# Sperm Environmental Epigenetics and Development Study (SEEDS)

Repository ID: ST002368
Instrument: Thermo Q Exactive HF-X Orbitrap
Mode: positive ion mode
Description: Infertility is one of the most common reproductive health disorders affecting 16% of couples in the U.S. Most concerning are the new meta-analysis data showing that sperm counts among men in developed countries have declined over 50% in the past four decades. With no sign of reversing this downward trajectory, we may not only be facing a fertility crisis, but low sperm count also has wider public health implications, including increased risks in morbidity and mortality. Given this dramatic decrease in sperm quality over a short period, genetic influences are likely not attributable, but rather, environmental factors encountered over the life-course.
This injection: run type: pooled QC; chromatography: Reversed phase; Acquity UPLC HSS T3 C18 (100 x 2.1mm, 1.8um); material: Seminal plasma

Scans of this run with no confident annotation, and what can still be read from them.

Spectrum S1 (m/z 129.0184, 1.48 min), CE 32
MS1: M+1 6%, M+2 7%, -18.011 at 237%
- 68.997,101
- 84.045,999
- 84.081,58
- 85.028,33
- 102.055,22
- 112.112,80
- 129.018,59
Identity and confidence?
Composition C5H5O4+; not identified further. This ion alone may not settle the call. Some main peaks are unassigned, so the spectrum may be mixed.

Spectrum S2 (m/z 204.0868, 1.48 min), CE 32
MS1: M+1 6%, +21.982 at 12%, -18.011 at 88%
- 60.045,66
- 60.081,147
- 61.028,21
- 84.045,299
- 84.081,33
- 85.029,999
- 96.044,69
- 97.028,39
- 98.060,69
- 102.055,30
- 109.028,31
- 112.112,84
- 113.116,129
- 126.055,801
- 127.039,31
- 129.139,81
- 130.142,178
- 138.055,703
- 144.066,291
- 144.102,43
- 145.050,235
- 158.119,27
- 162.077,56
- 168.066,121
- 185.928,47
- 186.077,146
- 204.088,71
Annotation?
Tentatively N-acetylglucosamine, CC(=O)NC1C(O)OC(CO)C(O)C1O (C8H15NO6, [M+H-H2O]+). Class: Organooxygen compounds.
Annotated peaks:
204.088 C8H14NO5+ (precursor)
186.077 C8H12NO4+
168.066 C8H10NO3+
162.077 C6H12NO4+
145.050 C6H9O4+
144.066 C6H10NO3+
138.055 C7H8NO2+
126.055 C6H8NO2+
98.060 C5H8NO+
96.044 C5H6NO+
85.029 C4H5O2+
84.045 C4H6NO+
60.081 C3H10N+
60.045 C2H6NO+
Candidates, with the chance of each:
N-acetylglucosamine, CC(=O)NC1C(O)OC(CO)C(O)C1O as [M+H-H2O]+ 0.56
N-Acetyl-glucopyranosylamine, CC(=O)NC1OC(CO)C(O)C(O)C1O as [M+H-H2O]+ 0.09
CC1=NC2C(O1)OC(CO)C(O)C2O as [M+H]+ 0.03
something else 0.32

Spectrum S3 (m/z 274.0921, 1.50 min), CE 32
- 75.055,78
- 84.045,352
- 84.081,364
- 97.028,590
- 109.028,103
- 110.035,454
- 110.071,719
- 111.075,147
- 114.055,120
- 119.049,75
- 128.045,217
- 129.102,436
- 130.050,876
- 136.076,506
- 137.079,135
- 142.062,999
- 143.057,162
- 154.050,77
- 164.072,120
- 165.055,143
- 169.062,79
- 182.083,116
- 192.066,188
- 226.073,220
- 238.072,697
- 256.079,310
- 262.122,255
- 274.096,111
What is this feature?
Ion formula probably C11H16NO7+. The spectrum may be mixed.
Annotated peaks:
238.072 C11H12NO5+
192.066 C10H10NO3+
165.055 C9H9O3+
154.050 C7H8NO3+
136.076 C8H10NO+
130.050 C5H8NO3+
119.049 C8H7O+
114.055 C5H8NO2+
109.028 C6H5O2+
97.028 C5H5O2+
84.081 C5H10N+
84.045 C4H6NO+

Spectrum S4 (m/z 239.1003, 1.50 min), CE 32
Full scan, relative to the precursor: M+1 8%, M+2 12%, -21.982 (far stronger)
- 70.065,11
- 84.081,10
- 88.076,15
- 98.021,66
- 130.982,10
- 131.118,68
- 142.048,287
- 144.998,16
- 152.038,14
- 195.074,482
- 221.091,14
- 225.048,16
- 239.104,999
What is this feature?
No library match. Ranked ion formulas (unconfirmed): C9H16N2NaO4+ (score 0.42, explains 68%). Low-mass fragments fit 131.118 C6H15N2O+.

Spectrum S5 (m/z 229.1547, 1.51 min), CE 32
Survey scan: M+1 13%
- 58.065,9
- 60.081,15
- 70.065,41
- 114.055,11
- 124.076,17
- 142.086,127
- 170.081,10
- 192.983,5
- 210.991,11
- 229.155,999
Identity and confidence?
[M]+ of C11H21N2O3, probably Tmap, CC(C(=O)N1CCCC1C(=O)[O-])[N+](C)(C)C. Class: Carboxylic acids and derivatives.
Annotated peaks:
229.155 C11H21N2O3+ (precursor)
170.081 C8H12NO3+
142.086 C7H12NO2+
124.076 C7H10NO+
114.055 C5H8NO2+
70.065 C4H8N+ pyrrolinium (proline/pyrrolidine immonium)
60.081 C3H10N+ protonated trimethylamine
58.065 C3H8N+
Candidates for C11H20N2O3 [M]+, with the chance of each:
Tmap, CC(C(=O)N1CCCC1C(=O)[O-])[N+](C)(C)C 0.70
something else 0.30

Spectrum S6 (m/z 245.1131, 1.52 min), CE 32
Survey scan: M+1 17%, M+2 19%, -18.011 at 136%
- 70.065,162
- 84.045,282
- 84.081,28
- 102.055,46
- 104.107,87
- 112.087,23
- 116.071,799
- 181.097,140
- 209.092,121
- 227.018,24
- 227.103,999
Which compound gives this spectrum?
[M+H]+ of C10H16N2O5; a weak lead is Glu-Pro, NC(CCC(=O)O)C(=O)N1CCCC1C(=O)O or something close to it. Class: Carboxylic acids and derivatives.
Annotated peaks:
227.103 C10H15N2O4+
209.092 C10H13N2O3+
181.097 C9H13N2O2+
116.071 C5H10NO2+
104.107 C5H14NO+
102.055 C4H8NO2+
84.045 C4H6NO+
70.065 C4H8N+
Candidates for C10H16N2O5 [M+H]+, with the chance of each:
Glu-Pro, NC(CCC(=O)O)C(=O)N1CCCC1C(=O)O 0.69
something else 0.31

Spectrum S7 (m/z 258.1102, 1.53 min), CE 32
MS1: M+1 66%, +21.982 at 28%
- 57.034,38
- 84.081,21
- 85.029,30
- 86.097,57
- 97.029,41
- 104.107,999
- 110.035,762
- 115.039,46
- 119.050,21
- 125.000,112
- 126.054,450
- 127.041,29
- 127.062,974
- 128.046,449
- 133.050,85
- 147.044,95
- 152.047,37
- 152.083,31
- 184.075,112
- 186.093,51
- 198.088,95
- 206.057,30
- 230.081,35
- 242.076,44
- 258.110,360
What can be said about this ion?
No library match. No confident formula. Low-mass fragments fit 133.050 C5H9O4+, 110.035 C4H4N3O+, 104.107 C5H14NO+, 86.097 C5H12N+. Commonly read as 104.107 (choline), though other structures fit.

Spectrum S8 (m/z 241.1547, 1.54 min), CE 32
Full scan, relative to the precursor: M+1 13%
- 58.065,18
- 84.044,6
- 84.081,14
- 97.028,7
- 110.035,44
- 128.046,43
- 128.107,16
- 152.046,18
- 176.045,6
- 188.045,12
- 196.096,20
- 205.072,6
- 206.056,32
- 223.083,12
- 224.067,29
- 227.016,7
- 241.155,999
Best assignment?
Ion formula probably C12H21N2O3+. A better scan would help confirm this.

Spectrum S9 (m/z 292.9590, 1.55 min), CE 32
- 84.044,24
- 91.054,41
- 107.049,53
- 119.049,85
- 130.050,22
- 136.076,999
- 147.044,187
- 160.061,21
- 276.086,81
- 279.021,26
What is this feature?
Likely inorganic or metal-containing ion. A better scan would help confirm this. The spectrum may be mixed.

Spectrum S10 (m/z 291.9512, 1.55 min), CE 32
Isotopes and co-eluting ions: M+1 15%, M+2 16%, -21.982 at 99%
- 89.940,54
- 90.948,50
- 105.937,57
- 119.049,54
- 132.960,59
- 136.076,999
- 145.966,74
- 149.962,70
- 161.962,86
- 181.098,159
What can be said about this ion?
Likely inorganic or metal-containing ion. A better scan would help confirm this.

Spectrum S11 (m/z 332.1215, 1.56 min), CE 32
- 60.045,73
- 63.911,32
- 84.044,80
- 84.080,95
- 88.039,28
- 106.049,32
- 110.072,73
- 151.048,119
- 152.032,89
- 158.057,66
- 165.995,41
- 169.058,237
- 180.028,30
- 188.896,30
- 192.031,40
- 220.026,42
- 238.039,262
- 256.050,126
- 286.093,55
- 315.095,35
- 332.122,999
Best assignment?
Composition C14H19N3NaO5+; not identified further. Class: Carboxylic acids and derivatives.
Annotated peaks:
332.122 C14H19N3NaO5+ (precursor)
315.095 C14H16N2NaO5+
286.093 C13H15N2NaO4+•
180.028 C6H7NNaO4+
169.058 C5H10N2NaO3+
152.032 C5H7NNaO3+
151.048 C5H8N2NaO2+
110.072 C5H8N3+
106.049 C3H8NO3+
88.039 C3H6NO2+
84.080 C5H10N+
84.044 C4H6NO+
60.045 C2H6NO+

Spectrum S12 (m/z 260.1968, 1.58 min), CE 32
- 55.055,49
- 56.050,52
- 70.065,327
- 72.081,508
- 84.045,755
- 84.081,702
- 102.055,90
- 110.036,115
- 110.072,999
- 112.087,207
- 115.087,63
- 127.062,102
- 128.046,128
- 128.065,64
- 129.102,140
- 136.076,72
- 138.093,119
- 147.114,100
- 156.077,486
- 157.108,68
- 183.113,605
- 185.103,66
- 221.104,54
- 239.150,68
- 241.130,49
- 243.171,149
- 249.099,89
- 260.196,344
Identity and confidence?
Composition C12H26N3O3+; not identified further. Class: Carboxylic acids and derivatives. A better scan would help confirm this.
Annotated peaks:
260.196 C12H26N3O3+ (precursor)
243.171 C12H23N2O3+
183.113 C9H15N2O2+
136.076 C8H10NO+
129.102 C6H13N2O+
128.046 C4H6N3O2+
115.087 C5H11N2O+
112.087 C5H10N3+
110.072 C5H8N3+
110.036 C4H4N3O+
102.055 C4H8NO2+
84.081 C5H10N+
84.045 C4H6NO+
72.081 C4H10N+
70.065 C4H8N+
56.050 C3H6N+
55.055 C4H7+

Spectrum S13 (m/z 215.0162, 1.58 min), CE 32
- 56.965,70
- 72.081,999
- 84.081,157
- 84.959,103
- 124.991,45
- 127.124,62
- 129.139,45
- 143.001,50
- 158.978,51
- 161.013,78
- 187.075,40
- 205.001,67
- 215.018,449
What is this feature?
Likely inorganic or metal-containing ion. A better scan would help confirm this.

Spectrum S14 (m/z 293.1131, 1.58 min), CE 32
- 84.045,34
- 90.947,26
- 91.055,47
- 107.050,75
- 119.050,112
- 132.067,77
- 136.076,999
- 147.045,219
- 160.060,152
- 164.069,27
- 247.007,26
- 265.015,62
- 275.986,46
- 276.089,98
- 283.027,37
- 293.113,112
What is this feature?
Ion C14H17N2O5+, likely [M+H]+ of C14H16N2O5; structure open. Class: Carboxylic acids and derivatives.
Annotated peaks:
293.113 C14H17N2O5+ (precursor)
160.060 C6H10NO4+
147.045 C9H7O2+
136.076 C8H10NO+
119.050 C8H7O+
107.050 C7H7O+
91.055 C7H7+
Candidates, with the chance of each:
NC(Cc1ccc(O)cc1)C(=O)N1C(=O)CCC1C(=O)O as [M+H]+ (in silico) 0.14
tyrosylglutamic acid, NC(Cc1ccc(O)cc1)C(=O)NC(CCC(=O)O)C(=O)O as [M+H-H2O]+ 0.12
something else 0.74

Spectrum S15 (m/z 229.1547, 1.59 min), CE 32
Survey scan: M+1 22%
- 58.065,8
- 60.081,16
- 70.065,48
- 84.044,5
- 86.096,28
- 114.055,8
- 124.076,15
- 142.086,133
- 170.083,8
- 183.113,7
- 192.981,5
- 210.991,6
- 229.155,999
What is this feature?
Tentatively Tmap, CC(C(=O)N1CCCC1C(=O)[O-])[N+](C)(C)C (C11H21N2O3, [M]+). Class: Carboxylic acids and derivatives.
Annotated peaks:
229.155 C11H21N2O3+ (precursor)
183.113 C9H15N2O2+
142.086 C7H12NO2+
124.076 C7H10NO+
114.055 C5H8NO2+
86.096 C5H12N+
70.065 C4H8N+
60.081 C3H10N+
58.065 C3H8N+
Candidates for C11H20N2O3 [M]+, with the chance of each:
Tmap, CC(C(=O)N1CCCC1C(=O)[O-])[N+](C)(C)C 0.69
something else 0.31

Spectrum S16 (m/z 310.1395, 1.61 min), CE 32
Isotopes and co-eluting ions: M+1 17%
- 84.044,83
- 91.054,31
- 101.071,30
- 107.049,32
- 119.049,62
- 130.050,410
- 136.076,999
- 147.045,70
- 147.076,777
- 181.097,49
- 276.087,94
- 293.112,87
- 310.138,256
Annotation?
[M+H]+ of C14H19N3O5; probably tyrosylglutamine, NC(=O)CCC(NC(=O)C(N)Cc1ccc(O)cc1)C(=O)O or a near isomer. Class: Carboxylic acids and derivatives.
Annotated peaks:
310.138 C14H20N3O5+ (precursor)
181.097 C9H13N2O2+
147.076 C5H11N2O3+
136.076 C8H10NO+
130.050 C5H8NO3+
119.049 C8H7O+
84.044 C4H6NO+
Candidates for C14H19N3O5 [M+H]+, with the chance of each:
tyrosylglutamine, NC(=O)CCC(NC(=O)C(N)Cc1ccc(O)cc1)C(=O)O 0.77
something else 0.23

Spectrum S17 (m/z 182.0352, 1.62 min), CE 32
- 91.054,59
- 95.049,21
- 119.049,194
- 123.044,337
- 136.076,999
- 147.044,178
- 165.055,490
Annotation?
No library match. No confident formula. Low-mass fragments fit 91.054 C7H7+. The spectrum may be mixed.

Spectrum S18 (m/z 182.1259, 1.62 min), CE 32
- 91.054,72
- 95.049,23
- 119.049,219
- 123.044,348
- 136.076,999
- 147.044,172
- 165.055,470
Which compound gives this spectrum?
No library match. No confident formula. The spectrum may be mixed.

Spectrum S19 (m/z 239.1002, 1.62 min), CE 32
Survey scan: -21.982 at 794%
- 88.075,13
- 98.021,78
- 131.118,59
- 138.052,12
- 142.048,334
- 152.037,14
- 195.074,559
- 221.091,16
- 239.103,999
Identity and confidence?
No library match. Ranked ion formulas (unconfirmed): C9H16N2NaO4+ (score 0.51, explains 72%). The first would be C9H16N2O4 as [M+Na]+. If C9H16N2NaO4+: fragment formulas: 195.074 C7H12N2NaO3+, 142.048 C4H9NNaO3+, 131.118 C6H15N2O+, 98.021 C2H5NNaO2+.
